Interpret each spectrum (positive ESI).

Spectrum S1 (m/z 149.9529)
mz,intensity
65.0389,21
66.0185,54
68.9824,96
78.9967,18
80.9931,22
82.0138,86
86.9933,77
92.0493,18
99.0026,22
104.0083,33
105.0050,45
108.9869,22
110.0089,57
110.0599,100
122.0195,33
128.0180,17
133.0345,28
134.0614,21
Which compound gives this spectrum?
Unknown. Observed at 118 s.

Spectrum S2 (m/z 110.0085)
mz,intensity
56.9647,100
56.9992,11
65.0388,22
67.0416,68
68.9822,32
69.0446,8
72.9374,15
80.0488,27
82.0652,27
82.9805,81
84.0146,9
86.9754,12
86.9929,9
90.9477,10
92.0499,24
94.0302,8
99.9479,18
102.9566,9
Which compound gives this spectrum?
Likely magnesium adduct ion: MgC3H4NO2+. A better scan would help confirm this. Observed at 109 s.

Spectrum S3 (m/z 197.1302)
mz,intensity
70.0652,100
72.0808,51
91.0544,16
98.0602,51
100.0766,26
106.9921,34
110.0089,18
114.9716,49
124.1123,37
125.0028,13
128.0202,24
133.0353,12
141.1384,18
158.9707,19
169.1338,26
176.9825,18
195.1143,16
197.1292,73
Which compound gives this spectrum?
Low-mass fragments fit 169.1338 C9H17N2O+, 141.1384 C8H17N2+, 124.1123 C8H14N+, 100.0766 C5H10NO+, 98.0602 C5H8NO+, 91.0544 C7H7+, 72.0808 C4H10N+, 70.0652 C4H8N+. Observed at 112 s.

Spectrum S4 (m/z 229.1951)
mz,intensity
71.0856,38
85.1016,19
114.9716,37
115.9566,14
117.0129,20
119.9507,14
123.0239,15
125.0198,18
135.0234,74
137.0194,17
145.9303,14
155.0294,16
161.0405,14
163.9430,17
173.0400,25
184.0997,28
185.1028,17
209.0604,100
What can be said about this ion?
Low-mass fragments fit 85.1016 C6H13+, 71.0856 C5H11+. Observed at 115 s.

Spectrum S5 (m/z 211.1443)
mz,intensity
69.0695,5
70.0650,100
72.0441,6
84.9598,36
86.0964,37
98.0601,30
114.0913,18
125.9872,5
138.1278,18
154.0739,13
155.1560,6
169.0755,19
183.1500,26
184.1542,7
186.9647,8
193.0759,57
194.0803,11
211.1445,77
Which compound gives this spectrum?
[M+H]+ of C11H18N2O2; probably Cyclo(proline-leucine), CC(C)CC1NC(=O)C2CCCN2C1=O or a near isomer. Likely class: Carboxylic acids and derivatives. Observed at 116 s.
Structure candidates for C11H18N2O2 [M+H]+, most likely first: Cyclo(proline-leucine), CC(C)CC1NC(=O)C2CCCN2C1=O: 33%; not listed: 67%
Annotated peaks: 211.1445 precursor; 183.1500 C10H19N2O+ (CO lost); 154.0739 C7H10N2O2+•; 138.1278 C9H16N+ (C2H3NO2 lost); 114.0913 C6H12NO+ (C5H7NO lost); 98.0601 C5H8NO+; 86.0964 C5H12N+; 72.0441 C3H6NO+; 70.0650 C4H8N+; 69.0695 C5H9+

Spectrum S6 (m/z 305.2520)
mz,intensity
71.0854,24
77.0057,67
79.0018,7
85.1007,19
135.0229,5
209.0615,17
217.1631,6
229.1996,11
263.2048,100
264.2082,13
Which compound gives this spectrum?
Tentative composition C17H37O2S+. Observed at 117 s.
Structure candidates for C17H36O2S [M+H]+, most likely first: CCCCCCCCCCCCS(=O)CCOC(C)C (in silico): 16%; not listed: 84%
Annotated peaks: 263.2048 C14H31O2S+ (C3H6 lost); 229.1996 C14H29S+ (C3H8O2 lost); 217.1631 C12H25OS+ (C5H12O lost); 85.1007 C6H13+; 77.0057 C2H5OS+; 71.0854 C5H11+

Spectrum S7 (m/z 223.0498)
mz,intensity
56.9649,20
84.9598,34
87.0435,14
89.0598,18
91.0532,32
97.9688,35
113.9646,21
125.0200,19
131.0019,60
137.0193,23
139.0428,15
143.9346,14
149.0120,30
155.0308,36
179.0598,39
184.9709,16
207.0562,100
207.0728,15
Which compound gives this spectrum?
Precursor loses CO2 to 179.0598. Low-mass fragments fit 89.0598 C4H9O2+. Observed at 112 s.

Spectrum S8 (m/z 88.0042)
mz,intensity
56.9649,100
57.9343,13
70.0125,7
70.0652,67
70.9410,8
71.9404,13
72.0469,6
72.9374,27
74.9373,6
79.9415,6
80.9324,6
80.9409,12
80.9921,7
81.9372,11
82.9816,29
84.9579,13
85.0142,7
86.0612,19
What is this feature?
Likely inorganic or metal-containing ion. Observed at 119 s.

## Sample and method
Acquired on: maXis
Preparation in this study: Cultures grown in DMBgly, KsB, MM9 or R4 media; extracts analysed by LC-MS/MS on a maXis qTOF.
Run type: medium control
Medium: KsB
Study: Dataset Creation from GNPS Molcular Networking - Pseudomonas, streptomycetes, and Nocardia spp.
